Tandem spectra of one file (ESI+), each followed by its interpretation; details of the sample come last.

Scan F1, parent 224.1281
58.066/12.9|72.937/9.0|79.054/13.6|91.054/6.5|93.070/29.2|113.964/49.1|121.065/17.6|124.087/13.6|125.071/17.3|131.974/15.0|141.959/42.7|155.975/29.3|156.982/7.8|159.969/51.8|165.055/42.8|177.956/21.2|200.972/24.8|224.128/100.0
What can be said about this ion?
Tentative composition C12H18NO3+. Some main peaks are unassigned, so the spectrum may be mixed. tR 297 s.

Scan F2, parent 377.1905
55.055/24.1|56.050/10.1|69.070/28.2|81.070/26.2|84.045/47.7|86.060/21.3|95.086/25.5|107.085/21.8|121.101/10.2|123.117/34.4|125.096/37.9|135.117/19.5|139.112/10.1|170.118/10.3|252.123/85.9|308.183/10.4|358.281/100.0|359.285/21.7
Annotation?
Small ions: 170.118 C9H16NO2+, 139.112 C9H15O+, 135.117 C10H15+, 123.117 C9H15+, 121.101 C9H13+, 107.085 C8H11+, 95.086 C7H11+, 86.060 C4H8NO+, 84.045 C4H6NO+, 81.070 C6H9+, 69.070 C5H9+, 56.050 C3H6N+, 55.055 C4H7+. Possible markers: 84.045 (glutamate or glutamine fragment). No confident formula. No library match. tR 295 s.

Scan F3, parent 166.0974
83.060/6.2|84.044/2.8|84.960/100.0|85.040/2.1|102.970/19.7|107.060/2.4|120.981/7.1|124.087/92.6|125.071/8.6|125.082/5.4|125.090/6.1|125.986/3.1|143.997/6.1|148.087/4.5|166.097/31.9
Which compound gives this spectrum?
Tentative composition C8H12N3O+. tR 298 s.

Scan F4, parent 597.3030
55.055/7.7 [C4H7+]|57.034/6.8 [C3H5O+]|67.055/18.5 [C5H7+]|69.070/15.3 [C5H9+]|79.054/4.8 [C6H7+]|81.070/25.2 [C6H9+]|83.086/10.7 [C6H11+]|93.070/6.3 [C7H9+]|95.085/21.1 [C7H11+]|97.101/6.0 [C7H13+]|98.984/4.7 [H4O4P+]|107.086/5.2 [C8H11+]|109.101/11.0 [C8H13+]|121.101/5.7 [C9H13+]|123.117/5.1 [C9H15+]|133.101/4.6 [C10H13+]|337.273/100.0 [C21H37O3+]|338.277/22.6
Identity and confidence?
Tentatively the lipid LPI 18:2 (C27H49O12P, [M+H]+). tR 299 s.

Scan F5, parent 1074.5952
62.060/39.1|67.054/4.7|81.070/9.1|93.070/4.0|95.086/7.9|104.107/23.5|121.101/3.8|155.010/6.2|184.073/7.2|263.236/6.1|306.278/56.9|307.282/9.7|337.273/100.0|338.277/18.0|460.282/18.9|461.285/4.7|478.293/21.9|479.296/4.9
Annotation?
Small ions: 104.107 C5H14NO+, 95.086 C7H11+, 81.070 C6H9+, 62.060 C2H8NO+. Possible markers: 104.107 (choline). No confident formula. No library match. tR 302 s.

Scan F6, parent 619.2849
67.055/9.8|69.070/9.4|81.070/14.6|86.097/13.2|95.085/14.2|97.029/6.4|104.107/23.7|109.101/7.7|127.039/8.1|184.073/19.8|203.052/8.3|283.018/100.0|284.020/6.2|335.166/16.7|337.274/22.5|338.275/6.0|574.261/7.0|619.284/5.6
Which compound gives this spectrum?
Small ions: 109.101 C8H13+, 104.107 C5H14NO+, 95.085 C7H11+, 86.097 C5H12N+, 81.070 C6H9+, 69.070 C5H9+, 67.055 C5H7+. Possible markers: 104.107 (choline). No confident formula. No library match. tR 300 s.

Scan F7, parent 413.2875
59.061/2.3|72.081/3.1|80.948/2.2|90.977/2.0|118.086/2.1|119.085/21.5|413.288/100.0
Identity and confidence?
Small ions: 119.085 C9H11+, 118.086 C5H12NO2+, 72.081 C4H10N+, 59.061 C2H7N2+. No confident formula. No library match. tR 288 s.

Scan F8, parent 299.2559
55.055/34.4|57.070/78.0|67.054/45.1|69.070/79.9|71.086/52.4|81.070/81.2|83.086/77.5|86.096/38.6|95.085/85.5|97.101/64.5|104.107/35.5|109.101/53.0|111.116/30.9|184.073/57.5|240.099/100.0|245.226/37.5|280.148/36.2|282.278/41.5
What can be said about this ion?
Small ions: 111.116 C8H15+, 109.101 C8H13+, 97.101 C7H13+, 95.085 C7H11+, 86.096 C5H12N+, 83.086 C6H11+, 81.070 C6H9+, 71.086 C5H11+, 69.070 C5H9+, 67.054 C5H7+, 57.070 C4H9+, 55.055 C4H7+. No confident formula. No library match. tR 300 s.

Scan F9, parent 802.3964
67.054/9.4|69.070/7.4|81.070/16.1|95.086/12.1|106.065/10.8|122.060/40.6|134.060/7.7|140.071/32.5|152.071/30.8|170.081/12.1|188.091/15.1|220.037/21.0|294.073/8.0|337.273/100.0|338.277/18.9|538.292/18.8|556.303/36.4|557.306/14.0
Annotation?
Small ions: 106.065 C7H8N+, 95.086 C7H11+, 81.070 C6H9+, 69.070 C5H9+, 67.054 C5H7+. No confident formula. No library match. tR 293 s.

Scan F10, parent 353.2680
67.055/17.7 [C5H7+]|79.054/8.8 [C6H7+]|81.070/18.0 [C6H9+]|93.070/16.0 [C7H9+]|95.086/19.8 [C7H11+]|107.085/13.7 [C8H11+]|109.101/13.7 [C8H13+]|121.101/12.0 [C9H13+]|135.116/10.9 [C10H15+]|147.117/8.3 [C11H15+]|149.133/9.7 [C11H17+]|161.133/10.1 [C12H17+ (loss of C9H20O4)]|230.140/7.8|261.222/16.1 [C18H29O+ (loss of C3H8O3)]|276.232/20.5|277.216/18.7 [C18H29O2+ (loss of C3H8O2)]|294.242/100.0|336.253/15.0
Which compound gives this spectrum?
Tentative composition C21H37O4+. tR 290 s.

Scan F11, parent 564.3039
60.081/2.5|86.097/16.3 [C5H12N+]|95.086/3.1|104.107/100.0 [C5H14NO+]|105.110/3.2|140.946/2.5|146.982/18.8 [C2H5NaO4P+]|163.897/2.3|184.073/5.1|189.922/2.2|264.750/2.2|359.253/2.7|505.231/26.5 [C25H39NaO7P+ (loss of C3H9N)]|506.234/13.3
Identity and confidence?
Tentatively the lipid LPC 20:5 (C28H48NO7P, [M+Na]+). tR 297 s.

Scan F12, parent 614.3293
55.055/4.7 [C4H7+]|57.034/3.5|67.055/9.7 [C5H7+]|69.070/8.6 [C5H9+]|79.054/2.6|81.070/14.7 [C6H9+]|83.086/6.6 [C6H11+]|93.070/3.7|95.085/12.9 [C7H11+]|97.101/4.1 [C7H13+]|107.085/3.2|109.101/5.7 [C8H13+]|121.101/3.4|123.117/3.0|133.101/2.3|147.117/3.0|337.273/100.0 [C21H37O3+]|338.277/22.2
Best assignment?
Tentatively the lipid LPI 18:2 (C27H49O12P, [M+NH4]+). tR 299 s.

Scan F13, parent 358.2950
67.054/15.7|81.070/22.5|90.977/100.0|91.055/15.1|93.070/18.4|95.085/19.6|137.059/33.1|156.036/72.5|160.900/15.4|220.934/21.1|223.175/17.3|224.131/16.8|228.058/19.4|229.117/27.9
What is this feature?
Tentative composition C20H40NO4+. tR 289 s.

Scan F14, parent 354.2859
67.055/34.0 [C5H7+]|69.070/16.2 [C5H9+]|79.054/15.8 [C6H7+]|81.070/53.4 [C6H9+]|93.070/24.1 [C7H9+]|95.086/55.8 [C7H11+]|103.075/100.0 [C5H11O2+]|107.086/23.4 [C8H11+]|109.101/33.6 [C8H13+]|121.101/25.9 [C9H13+]|123.117/20.4 [C9H15+]|135.117/19.6 [C10H15+]|149.133/18.7 [C11H17+]|163.148/15.6 [C12H19+ (loss of C5H21NO6)]|245.226/20.1|261.221/27.8|263.237/19.7|337.275/16.4
What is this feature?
C17H40NO6+; most likely C17H36O6 as [M+NH4]+. No structure assigned. Likely class: Organooxygen compounds. This scan alone may not settle the call. tR 298 s.
Candidates for C17H36O6 [M+NH4]+, with the chance of each: CCCCCCOCCOCCOCCOCCOCCOC (11%) | other (89%)

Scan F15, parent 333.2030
57.070/2.1 [C4H9+]|69.070/4.5 [C5H9+]|81.070/2.3 [C6H9+]|83.086/1.9 [C6H11+]|91.054/3.8 [C7H7+]|95.085/1.8 [C7H11+]|97.101/3.6 [C7H13+]|111.117/1.7 [C8H15+]|121.101/1.8 [C9H13+]|149.060/8.3 [C9H9O2+ (loss of C9H21NaO2)]|150.063/1.6|208.097/12.1|209.100/2.0|240.268/2.3|245.226/2.0|263.236/2.0|264.159/1.9|333.203/100.0 [precursor]
Best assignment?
Tentative composition C18H30NaO4+. tR 300 s.

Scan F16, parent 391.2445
57.070/2.4 [C4H9+]|71.086/2.8 [C5H11+]|86.096/0.5|109.101/0.5|149.023/19.2 [C8H5O3+]|150.027/1.6|167.033/1.9 [C8H7O4+]|349.169/0.6|391.245/100.0 [precursor]
Identity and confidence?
C21H36NaO5+; most likely C21H36O5 as [M+Na]+. No structure assigned. This scan alone may not settle the call. tR 305 s.

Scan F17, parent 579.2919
67.055/17.9 [C5H7+]|69.070/8.0 [C5H9+]|81.070/28.5 [C6H9+]|83.086/7.8 [C6H11+]|93.070/7.8 [C7H9+]|95.085/29.5 [C7H11+]|98.984/36.3 [H4O4P+]|104.107/10.0|107.085/7.0 [C8H11+]|109.101/15.7 [C8H13+]|121.101/8.0 [C9H13+]|123.117/8.2 [C9H15+]|155.010/100.0 [C3H8O5P+]|184.073/12.5 [C9H12O4+•]|245.226/9.7 [C18H29+]|263.236/15.5 [C18H31O+]|337.273/45.0 [C21H37O3+]|338.277/10.6
What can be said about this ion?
Tentative composition C27H48O11P+. Likely class: Glycerophospholipids. tR 303 s.

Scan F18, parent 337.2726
55.055/26.2 [C4H7+]|57.034/23.4 [C3H5O+]|67.055/53.1 [C5H7+]|69.070/44.3 [C5H9+]|79.054/11.8 [C6H7+]|81.070/68.0 [C6H9+]|83.086/27.9 [C6H11+]|93.070/19.2 [C7H9+]|95.085/59.3 [C7H11+]|97.101/15.7 [C7H13+]|107.086/15.1 [C8H11+]|109.101/26.5 [C8H13+]|119.086/9.6 [C9H11+]|121.101/12.5 [C9H13+]|123.117/15.4 [C9H15+]|133.101/11.1 [C10H13+]|135.117/9.4 [C10H15+]|337.273/100.0 [precursor]
What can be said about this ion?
Likely the lipid MG 18:2 (C21H38O4, [M+H-H2O]+). tR 300 s.

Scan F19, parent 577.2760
67.055/18.1 [C5H7+]|79.054/11.6 [C6H7+]|81.070/26.6 [C6H9+]|93.070/21.7 [C7H9+]|95.086/24.9 [C7H11+]|98.984/39.2 [H4O4P+]|107.085/17.2 [C8H11+]|109.101/14.5 [C8H13+]|119.086/9.6 [C9H11+]|121.101/22.0 [C9H13+]|133.101/9.7 [C10H13+]|135.117/19.0 [C10H15+]|147.117/11.3 [C11H15+]|149.132/14.2 [C11H17+]|155.010/100.0 [C3H8O5P+]|243.210/18.0 [C18H27+]|261.221/38.6 [C18H29O+]|335.258/37.8 [C21H35O3+]
Annotation?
Tentative composition C27H46O11P+. tR 292 s.

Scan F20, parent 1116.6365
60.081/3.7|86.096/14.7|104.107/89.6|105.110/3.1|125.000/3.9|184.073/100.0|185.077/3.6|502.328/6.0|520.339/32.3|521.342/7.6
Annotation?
Small ions: 104.107 C5H14NO+, 86.096 C5H12N+. Possible markers: 104.107 (choline). No confident formula. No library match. tR 303 s.

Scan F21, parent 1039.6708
60.081/4.5 [C3H10N+]|86.096/15.3 [C5H12N+]|104.107/91.0 [C5H14NO+]|105.110/3.1|125.000/4.6 [C2H6O4P+]|184.073/100.0 [C5H15NO4P+]|185.077/3.8|502.329/5.0|520.339/27.6|521.342/6.4
Which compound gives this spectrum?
Tentative composition C52H101N2O14P2+. Likely class: Glycerophospholipids. tR 303 s.

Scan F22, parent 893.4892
85.028/27.5 [C4H5O2+]|95.086/32.5 [C7H11+]|109.101/24.3 [C8H13+]|119.086/15.1 [C9H11+]|121.101/15.6 [C9H13+]|127.039/44.3 [C6H7O3+]|141.018/37.0 [C6H5O4+]|145.050/79.8 [C6H9O4+]|161.132/16.1 [C12H17+]|177.164/20.6 [C13H21+]|189.164/23.8 [C14H21+]|191.179/14.4 [C14H23+]|201.164/34.7 [C15H21+]|203.180/31.7 [C15H23+]|217.195/18.9 [C16H25+]|405.351/24.4 [C30H45+]|423.362/100.0 [C30H47O+]|424.366/28.9
Annotation?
Tentative composition C47H73O16+. tR 291 s.

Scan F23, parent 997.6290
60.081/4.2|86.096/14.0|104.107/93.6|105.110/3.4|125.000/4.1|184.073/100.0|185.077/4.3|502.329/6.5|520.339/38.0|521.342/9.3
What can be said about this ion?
Small ions: 104.107 C5H14NO+, 86.096 C5H12N+. Possible markers: 104.107 (choline). No confident formula. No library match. tR 304 s.

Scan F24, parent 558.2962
86.096/18.0 [C5H12N+]|104.107/100.0 [C5H14NO+]|105.110/4.8|499.222/12.4 [C23H41KO7P+ (loss of C3H9N)]|500.226/3.9|558.293/4.0 [precursor]
What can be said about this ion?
Tentatively the lipid LPC 18:2 (C26H50NO7P, [M+K]+). tR 304 s.

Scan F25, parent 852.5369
86.096/15.0 [C5H12N+]|104.107/100.0 [C5H14NO+]|105.110/2.8|146.981/15.2 [C2H5NaO4P+]|481.233/38.8|482.238/8.3|540.306/29.2|541.307/8.3|768.729/2.0
Annotation?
Tentative composition C44H80NNaO11P+. tR 295 s.

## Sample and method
Organism or sample type: Mus musculus
MS platform: Q Exactive
Preparation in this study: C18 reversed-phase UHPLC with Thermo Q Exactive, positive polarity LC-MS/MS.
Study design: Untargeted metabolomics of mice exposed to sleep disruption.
Strain: C57BL/6N
Method: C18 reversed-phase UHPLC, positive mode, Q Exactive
Treatment: sleep disruption (group not specified)
Dataset: ONR MouseStudy
Repository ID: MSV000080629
